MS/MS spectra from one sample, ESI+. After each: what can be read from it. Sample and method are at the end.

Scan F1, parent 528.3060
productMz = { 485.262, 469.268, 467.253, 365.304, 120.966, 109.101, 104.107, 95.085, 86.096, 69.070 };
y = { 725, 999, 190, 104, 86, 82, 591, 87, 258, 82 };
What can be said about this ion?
Tentatively the lipid LPC 17:2 (C25H48NO7P, [M+Na]+). This ion alone may not settle the call. Confidence 0.84. The spectrum may be mixed. Retention 346 s. Energy setting: 32.

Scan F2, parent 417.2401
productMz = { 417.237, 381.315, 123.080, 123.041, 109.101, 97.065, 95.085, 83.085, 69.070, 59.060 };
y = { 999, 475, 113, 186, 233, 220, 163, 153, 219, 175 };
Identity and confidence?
Ion formula C23H38KO4+; adduct and structure open. This ion alone may not settle the call. Confidence 0.97. Retention 345 s. Energy setting: 32.

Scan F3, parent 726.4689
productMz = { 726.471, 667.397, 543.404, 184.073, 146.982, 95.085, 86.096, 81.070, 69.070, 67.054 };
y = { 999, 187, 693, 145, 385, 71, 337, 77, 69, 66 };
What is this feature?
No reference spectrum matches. Ranked ion formulas (unconfirmed): C37H70NNaO9P+ (100% of fragment height). Neutral losses: C3H9N to 667.397. Small ions: 95.085 C7H11+, 86.096 C5H12N+, 81.070 C6H9+, 69.070 C5H9+, 67.054 C5H7+. Retention 346 s. Energy setting: 32.

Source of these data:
Organism: Mus musculus
MS platform: Thermo Q Exactive HF hybrid Orbitrap
Medium: standard chow diet
Material: liver
Study: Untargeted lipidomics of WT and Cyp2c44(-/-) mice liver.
